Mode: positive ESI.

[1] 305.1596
111.0077 (4) | 129.0183 (100) <C5H5O4+> | 139.0026 (6) | 147.0289 (2) | 157.0133 (11) <C6H5O5+> | 185.0810 (37) <C9H13O4+> | 203.0913 (2) | 287.1643 (3)
Interpretation: Tentatively 1,3-Dibutyl citrate, CCCCOC(=O)CC(O)(CC(=O)OCCCC)C(=O)O or a related isomer (C14H24O7, [M+H]+). Likely class: Carboxylic acids and derivatives. Elutes at 524 s.

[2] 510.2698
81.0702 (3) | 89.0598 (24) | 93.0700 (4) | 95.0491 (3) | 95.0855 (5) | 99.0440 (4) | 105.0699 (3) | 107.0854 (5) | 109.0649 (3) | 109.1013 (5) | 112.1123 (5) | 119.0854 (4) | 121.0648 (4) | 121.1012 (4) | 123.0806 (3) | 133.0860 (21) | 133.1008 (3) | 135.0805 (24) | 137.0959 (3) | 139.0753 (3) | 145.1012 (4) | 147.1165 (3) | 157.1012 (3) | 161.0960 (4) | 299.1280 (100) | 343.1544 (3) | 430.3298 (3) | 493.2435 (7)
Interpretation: Tentative composition C26H40NO9+. A better scan would help confirm this. Much of the strong signal is not assigned to this ion. Elutes at 525 s.

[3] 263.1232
77.0058 (25) <C2H5OS+> | 79.0544 (12) <C6H7+> | 81.0701 (61) <C6H9+> | 83.0857 (10) <C6H11+> | 91.0212 (5) <C3H7OS+> | 93.0699 (25) <C7H9+> | 95.0856 (79) <C7H11+> | 97.1012 (6) <C7H13+> | 103.0212 (16) <C4H7OS+> | 107.0855 (35) <C8H11+> | 109.1012 (30) <C8H13+> | 115.0309 (6) <C6H8Cl+> | 117.0369 (35) <C5H9OS+> | 119.0526 (12) <C5H11OS+> | 119.0856 (6) <C9H11+> | 121.1012 (51) <C9H13+> | 123.1168 (12) <C9H15+> | 129.0466 (9) <C7H10Cl+> | 135.1168 (23) <C10H15+> | 137.1325 (28) <C10H17+> | 143.0622 (18) <C8H12Cl+> | 149.1325 (5) <C11H17+> | 157.0780 (13) <C9H14Cl+> | 175.1481 (5) <C13H19+> | 177.1638 (71) <C13H21+> | 227.1465 (61) <C13H23OS+> | 245.1535 (6) | 263.1233 (100) <C13H24ClOS+ (precursor)>
Interpretation: Tentative composition C13H24ClOS+. Elutes at 534 s.

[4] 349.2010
81.0701 (34) <C6H9+> | 93.0699 (36) <C7H9+> | 95.0856 (40) <C7H11+> | 105.0700 (31) <C8H9+> | 107.0857 (45) <C8H11+> | 109.0649 (36) <C7H9O+> | 109.1012 (36) <C8H13+> | 119.0854 (44) <C9H11+> | 121.1012 (47) <C9H13+> | 123.0805 (45) <C8H11O+> | 133.1013 (34) <C10H13+> | 135.0805 (31) <C9H11O+> | 145.1015 (37) <C11H13+> | 159.1171 (29) <C12H15+> | 161.0962 (29) <C11H13O+> | 163.1118 (36) <C11H15O+> | 171.1169 (52) <C13H15+> | 172.1205 (35) | 173.0962 (28) <C12H13O+> | 174.1278 (98) | 183.1169 (28) <C14H15+> | 271.1696 (40) <C18H23O2+> | 272.1725 (32) | 285.1850 (49) <C19H25O2+> | 313.1795 (41) <C20H25O3+> | 331.1905 (69) <C20H27O4+> | 332.1935 (51) | 349.2004 (100) <C20H29O5+ (precursor)>
Interpretation: C20H29O5+; most likely C20H28O5 as [M+H]+. No structure assigned. Elutes at 554 s.

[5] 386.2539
81.0702 (3) | 87.0442 (35) <C4H7O2+> | 89.0597 (3) | 95.0856 (3) | 105.0697 (3) | 107.0858 (4) <C8H11+> | 109.1013 (4) | 119.0856 (3) | 121.0649 (30) <C8H9O+> | 121.1012 (4) | 123.0806 (4) | 133.0861 (3) | 133.1012 (4) <C10H13+> | 135.0802 (3) | 161.0963 (3) | 163.0755 (12) <C10H11O2+> | 177.1275 (47) <C12H17O+> | 207.1017 (100) <C12H15O3+> | 263.1644 (20) | 291.1594 (4) | 305.1750 (3) | 313.1648 (17) <C16H25O6+> | 319.1541 (3) | 319.1906 (3) | 333.2054 (3) | 337.1645 (4) | 351.1798 (3) | 351.2168 (4)
Interpretation: Likely Cc1cc(CCC(=O)OCCOCCOCCO)cc(C(C)(C)C)c1O (C20H32O6, [M+NH4]+). Likely class: Benzene and substituted derivatives. Elutes at 536 s.
Structure candidates for C20H32O6 [M+NH4]+, most likely first: Cc1cc(CCC(=O)OCCOCCOCCO)cc(C(C)(C)C)c1O (78%); other (22%)

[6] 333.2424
81.0701 (53) <C6H9+> | 83.0493 (40) <C5H7O+> | 91.0542 (41) <C7H7+> | 93.0700 (54) <C7H9+> | 95.0492 (43) <C6H7O+> | 95.0856 (84) <C7H11+> | 105.0700 (51) <C8H9+> | 107.0856 (71) <C8H11+> | 109.0649 (43) <C7H9O+> | 109.1012 (66) <C8H13+> | 119.0857 (78) <C9H11+> | 121.1012 (56) <C9H13+> | 131.0857 (37) <C10H11+> | 133.1014 (54) <C10H13+> | 135.1169 (37) <C10H15+> | 145.1011 (51) <C11H13+> | 147.1169 (41) <C11H15+> | 157.1014 (56) <C12H13+> | 159.1169 (57) <C12H15+> | 161.0963 (38) <C11H13O+> | 171.1168 (45) <C13H15+> | 173.1323 (33) <C13H17+> | 175.1119 (50) <C12H15O+> | 185.1327 (35) <C14H17+> | 231.1386 (33) <C15H19O2+> | 287.2008 (34) <C19H27O2+> | 297.1852 (44) | 315.1958 (100)
Interpretation: Ion formula C21H33O3+; adduct and structure open. Elutes at 557 s.

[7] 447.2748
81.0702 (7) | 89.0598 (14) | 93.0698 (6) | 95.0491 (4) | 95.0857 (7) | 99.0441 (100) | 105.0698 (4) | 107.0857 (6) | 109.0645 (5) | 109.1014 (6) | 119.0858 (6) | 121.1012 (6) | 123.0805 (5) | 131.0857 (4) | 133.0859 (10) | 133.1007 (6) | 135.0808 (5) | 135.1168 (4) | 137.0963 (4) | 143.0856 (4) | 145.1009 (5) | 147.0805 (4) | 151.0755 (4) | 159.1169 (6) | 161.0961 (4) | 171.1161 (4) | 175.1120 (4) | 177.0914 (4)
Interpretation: Tentative formulas, best first: C26H39O6+, score 0.70. If C26H39O6+: fragment formulas: 161.0961 C11H13O+, 159.1169 C12H15+, 145.1009 C11H13+, 135.0808 C9H11O+, 133.1007 C10H13+, 123.0805 C8H11O+, 121.1012 C9H13+, 119.0858 C9H11+, 109.1014 C8H13+, 109.0645 C7H9O+, 107.0857 C8H11+, 105.0698 C8H9+, 99.0441 C5H7O2+, 95.0857 C7H11+, 95.0491 C6H7O+, 93.0698 C7H9+, 81.0702 C6H9+. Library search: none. Elutes at 528 s.

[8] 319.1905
81.0701 (27) <C6H9+> | 93.0700 (23) <C7H9+> | 95.0856 (28) <C7H11+> | 105.0698 (22) <C8H9+> | 107.0856 (28) <C8H11+> | 109.0650 (21) <C7H9O+> | 109.1012 (32) <C8H13+> | 119.0855 (32) <C9H11+> | 121.1012 (25) <C9H13+> | 123.0805 (20) <C8H11O+> | 133.1013 (24) <C10H13+> | 145.0415 (64) | 145.1013 (25) <C11H13+> | 147.1168 (21) <C11H15+> | 157.1012 (23) <C12H13+> | 159.1171 (22) <C12H15+> | 171.1169 (25) <C13H15+> | 173.1326 (21) <C13H17+> | 175.1118 (24) <C12H15O+> | 185.1327 (20) <C14H17+> | 213.1276 (20) <C15H17O+> | 255.1744 (23) <C18H23O+> | 259.1691 (22) <C17H23O2+> | 273.1850 (26) <C18H25O2+> | 283.1700 (27) <C19H23O2+> | 301.1801 (64) <C19H25O3+> | 301.2162 (23) | 319.1903 (100) <C19H27O4+ (precursor)>
Interpretation: Ion formula C19H27O4+; adduct and structure open. Elutes at 527 s.

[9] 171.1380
79.0545 (9) <C6H7+> | 81.0701 (5) <C6H9+> | 83.0493 (17) <C5H7O+> | 83.0858 (5) <C6H11+> | 85.0650 (2) | 89.0710 (6) | 93.0700 (11) <C7H9+> | 95.0855 (5) <C7H11+> | 97.0649 (12) <C6H9O+> | 97.1014 (2) | 99.0805 (43) <C6H11O+> | 100.1121 (17) | 101.0595 (3) <C5H9O2+> | 107.0853 (2) | 109.1009 (2) | 111.0439 (2) | 111.0805 (5) <C7H11O+> | 111.1170 (6) <C8H15+> | 121.1012 (5) <C9H13+> | 125.0960 (2) | 125.1327 (1) | 139.1118 (44) <C9H15O+> | 142.1469 (4) | 143.0856 (4) | 153.0905 (1) | 153.1276 (2) | 156.0931 (4) | 171.1378 (100) <C10H19O2+ (precursor)>
Interpretation: C10H19O2+; most likely C10H18O2 as [M+H]+. No structure assigned. Elutes at 555 s.

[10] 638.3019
81.0702 (2) | 87.0443 (32) <C4H7O2+> | 93.0702 (2) | 99.0441 (4) <C5H7O2+> | 105.0546 (4) | 109.0651 (2) | 109.1013 (3) | 145.1012 (3) | 155.0705 (100) <C8H11O3+> | 173.0813 (17) <C8H13O4+> | 191.0916 (8) <C8H15O5+> | 241.1074 (12) <C12H17O5+> | 259.1180 (27) <C12H19O6+> | 277.1272 (5) | 345.1547 (18) <C16H25O8+> | 363.1667 (6) | 431.1935 (3) | 449.1999 (4)
Interpretation: Likely CC(O)CC(=O)OC(C)CC(=O)OC(C)CC(=O)OC(C)CC(=O)OC(C)CC(=O)OC(C)CC(=O)OC(C)CC(=O)O (C28H44O15, [M+NH4]+). Likely class: Carboxylic acids and derivatives. Elutes at 536 s.
Structure candidates for C28H44O15 [M+NH4]+, most likely first: CC(O)CC(=O)OC(C)CC(=O)OC(C)CC(=O)OC(C)CC(=O)OC(C)CC(=O)OC(C)CC(=O)OC(C)CC(=O)O (74%); other (26%)

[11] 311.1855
111.0441 (4) <C6H7O2+> | 153.0547 (9) <C8H9O3+> | 181.0496 (5) <C9H9O4+> | 181.1224 (3) | 191.1068 (5) <C12H15O2+> | 209.1174 (100) <C12H17O3+> | 237.1124 (81) <C13H17O4+> | 255.1229 (16) <C13H19O5+> | 293.1756 (7) <C17H25O4+> | 311.1866 (5) <C17H27O5+ (precursor)>
Interpretation: C17H27O5+; most likely C17H26O5 as [M+H]+. No structure assigned. Elutes at 562 s.

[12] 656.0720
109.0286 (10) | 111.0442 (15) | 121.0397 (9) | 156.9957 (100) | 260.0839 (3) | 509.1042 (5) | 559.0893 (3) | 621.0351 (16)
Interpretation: Losses from the precursor: H2O + NH3 to 621.0351. Small ions: 111.0442 C6H7O2+, 109.0286 C6H5O2+. Formula: undetermined. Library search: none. Elutes at 543 s.

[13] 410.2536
93.0701 (26) <C7H9+> | 95.0856 (40) <C7H11+> | 107.0857 (28) <C8H11+> | 109.1013 (28) <C8H13+> | 119.0859 (38) <C9H11+> | 121.1013 (26) <C9H13+> | 123.0805 (27) <C8H11O+> | 131.0855 (32) <C10H11+> | 145.1012 (28) <C11H13+> | 147.1167 (30) <C11H15+> | 159.1167 (30) <C12H15+> | 171.1164 (25) <C13H15+> | 173.1323 (32) <C13H17+> | 187.1483 (100) <C14H19+> | 227.1798 (86) <C17H23+> | 245.1903 (65) <C17H25O+> | 271.1696 (43) | 311.1999 (57) <C21H27O2+> | 315.1962 (32) <C20H27O3+> | 329.2117 (75) <C21H29O3+> | 333.1696 (28) <C19H25O5+> | 343.1914 (32) <C21H27O4+> | 357.2065 (28) <C22H29O4+> | 361.1626 (33) | 361.2028 (25) | 375.1791 (33) | 375.2177 (56) <C22H31O5+> | 393.1871 (33)
Interpretation: Tentatively Epoxyphomalin C, C=C1C(O)C(O)C2(CC3C(C)=CCC4C(C)(C(=O)O)CCCC34C)OC2C1O or a related isomer (C22H32O6, [M+NH4]+). Elutes at 557 s.
Structure candidates for C22H32O6 [M+NH4]+, most likely first: Epoxyphomalin C, C=C1C(O)C(O)C2(CC3C(C)=CCC4C(C)(C(=O)O)CCCC34C)OC2C1O (18%); other (82%)

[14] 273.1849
81.0700 (28) <C6H9+> | 93.0700 (18) <C7H9+> | 95.0856 (20) <C7H11+> | 109.1013 (20) <C8H13+> | 111.0442 (47) <C6H7O2+> | 111.0805 (18) <C7H11O+> | 119.0857 (19) <C9H11+> | 121.1012 (27) <C9H13+> | 131.0855 (18) <C10H11+> | 133.1013 (20) <C10H13+> | 135.1168 (24) <C10H15+> | 139.1118 (25) <C9H15O+> | 141.1276 (19) <C9H17O+> | 145.1012 (30) <C11H13+> | 153.1275 (30) <C10H17O+> | 157.1019 (18) <C12H13+> | 157.1223 (21) <C9H17O2+> | 163.1118 (56) <C11H15O+> | 171.1166 (24) <C13H15+> | 181.1224 (67) <C11H17O2+> | 191.1067 (72) <C12H15O2+> | 197.1328 (21) <C15H17+> | 209.1167 (38) | 213.1277 (24) <C15H17O+> | 227.1267 (80) | 255.1383 (30) | 255.1744 (23) <C18H23O+> | 273.1852 (100) <C18H25O2+ (precursor)>
Interpretation: Ion formula C18H25O2+; adduct and structure open. Elutes at 556 s.

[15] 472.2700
93.0699 (22) <C7H9+> | 95.0492 (37) <C6H7O+> | 95.0857 (16) <C7H11+> | 97.0649 (17) <C6H9O+> | 105.0700 (16) <C8H9+> | 107.0856 (18) <C8H11+> | 109.0648 (16) <C7H9O+> | 119.0856 (24) <C9H11+> | 121.0650 (21) <C8H9O+> | 121.1011 (17) <C9H13+> | 123.0805 (18) <C8H11O+> | 131.0859 (13) <C10H11+> | 133.1012 (19) <C10H13+> | 135.0802 (15) <C9H11O+> | 143.0857 (57) <C11H11+> | 145.1013 (15) <C11H13+> | 157.1014 (36) <C12H13+> | 161.0959 (17) <C11H13O+> | 169.1014 (25) <C13H13+> | 171.1173 (18) <C13H15+> | 189.1275 (23) <C13H17O+> | 195.1171 (17) <C15H15+> | 197.1326 (27) <C15H17+> | 211.1484 (58) <C16H19+> | 221.1333 (19) <C17H17+> | 224.1197 (25) <C16H16O+•> | 239.1433 (100) <C17H19O+> | 256.1700 (25) <C17H22NO+>
Interpretation: Tentative composition C27H38NO6+. Elutes at 546 s.

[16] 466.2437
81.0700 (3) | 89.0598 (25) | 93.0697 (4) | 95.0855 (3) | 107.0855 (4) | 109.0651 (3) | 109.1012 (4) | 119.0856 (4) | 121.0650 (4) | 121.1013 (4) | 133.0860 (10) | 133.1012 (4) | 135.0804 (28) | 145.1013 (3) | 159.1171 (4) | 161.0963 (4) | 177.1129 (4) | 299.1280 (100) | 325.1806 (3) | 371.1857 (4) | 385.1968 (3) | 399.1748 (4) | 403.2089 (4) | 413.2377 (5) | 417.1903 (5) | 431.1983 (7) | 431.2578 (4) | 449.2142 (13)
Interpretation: C24H36NO8+; most likely C24H32O8 as [M+NH4]+. No structure assigned. Much of the strong signal is not assigned to this ion. Elutes at 522 s.

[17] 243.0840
81.0701 (5) <C6H9+> | 83.0493 (4) <C5H7O+> | 91.0543 (3) | 95.0856 (4) | 97.0650 (3) | 105.0701 (4) | 107.0856 (2) | 119.0857 (4) | 121.1012 (3) | 123.1167 (4) | 133.1013 (3) | 147.1170 (16) | 157.1015 (5) <C12H13+> | 165.1276 (9) | 175.1118 (4) | 183.1165 (2) | 193.1223 (5) | 197.1324 (3) | 201.1270 (2) | 211.0578 (4) | 211.1323 (3) | 225.1295 (3) | 226.0813 (100) <C15H14S+•> | 229.1436 (25) | 243.0839 (65) <C15H15OS+ (precursor)>
Interpretation: C15H15OS+; most likely C15H14OS as [M+H]+. No structure assigned. A better scan would help confirm this. Elutes at 544 s.
Structure candidates for C15H14OS [M+H]+, most likely first: 9,9-dimethylthioxanthene 10-oxide, CC1(C)c2ccccc2S(=O)c2ccccc21 (8%); 2,7-dimethyl-9H-thioxanthene 10-oxide, Cc1ccc2c(c1)Cc1cc(C)ccc1S2=O (6%); 2-ethyl-8-methyldibenzothiophene 5-oxide, CCc1ccc2c(c1)-c1cc(C)ccc1S2=O (3%); 1,2-dimethyl-9H-thioxanthene 10-oxide, Cc1ccc2c(c1C)Cc1ccccc1S2=O (3%); other (80%)

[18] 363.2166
81.0702 (38) <C6H9+> | 93.0699 (39) <C7H9+> | 95.0856 (37) <C7H11+> | 97.0649 (30) <C6H9O+> | 105.0699 (30) <C8H9+> | 107.0857 (37) <C8H11+> | 109.0650 (40) <C7H9O+> | 109.1013 (38) <C8H13+> | 119.0857 (40) <C9H11+> | 121.1011 (38) <C9H13+> | 123.0806 (35) <C8H11O+> | 131.0854 (31) <C10H11+> | 133.1013 (36) <C10H13+> | 145.1014 (32) <C11H13+> | 147.1171 (26) <C11H15+> | 157.1015 (30) <C12H13+> | 159.1172 (36) <C12H15+> | 161.0963 (32) <C11H13O+> | 171.1170 (26) <C13H15+> | 173.0960 (26) <C12H13O+> | 173.1328 (28) <C13H17+> | 271.1698 (40) <C18H23O2+> | 299.1646 (30) <C19H23O3+> | 300.1682 (41) | 331.1920 (29) | 345.1688 (28) | 345.2063 (48) <C21H29O4+> | 363.2169 (100) <C21H31O5+ (precursor)>
Interpretation: C21H31O5+; most likely C21H30O5 as [M+H]+. No structure assigned. Elutes at 553 s.

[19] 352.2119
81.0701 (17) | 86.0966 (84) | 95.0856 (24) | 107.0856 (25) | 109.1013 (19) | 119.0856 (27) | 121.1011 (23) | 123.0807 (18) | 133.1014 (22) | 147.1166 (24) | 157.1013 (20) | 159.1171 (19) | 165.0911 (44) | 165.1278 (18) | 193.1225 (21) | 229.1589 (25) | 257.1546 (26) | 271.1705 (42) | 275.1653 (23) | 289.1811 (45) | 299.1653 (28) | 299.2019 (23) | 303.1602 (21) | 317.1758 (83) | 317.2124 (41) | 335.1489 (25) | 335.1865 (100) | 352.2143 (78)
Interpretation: Losses from the precursor: NH3 to 335.1865, H2O + NH3 to 317.1758. Tentative formulas, best first: C19H30NO5+, score 0.80. If C19H30NO5+: fragments: 335.1865 C19H27O5+, 317.1758 C19H25O4+, 303.1602 C18H23O4+, 299.1653 C19H23O3+, 275.1653 C17H23O3+, 271.1705 C18H23O2+, 257.1546 C17H21O2+, 229.1589 C16H21O+, 193.1225 C12H17O2+, 165.1278 C11H17O+, 165.0911 C10H13O2+, 159.1171 C12H15+, 157.1013 C12H13+, 147.1166 C11H15+, 133.1014 C10H13+, 123.0807 C8H11O+, 121.1011 C9H13+, 119.0856 C9H11+, 109.1013 C8H13+, 107.0856 C8H11+, 95.0856 C7H11+, 81.0701 C6H9+. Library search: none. Elutes at 526 s.

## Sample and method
Source given for the study: environmental samples
Acquired on: Q Exactive
Study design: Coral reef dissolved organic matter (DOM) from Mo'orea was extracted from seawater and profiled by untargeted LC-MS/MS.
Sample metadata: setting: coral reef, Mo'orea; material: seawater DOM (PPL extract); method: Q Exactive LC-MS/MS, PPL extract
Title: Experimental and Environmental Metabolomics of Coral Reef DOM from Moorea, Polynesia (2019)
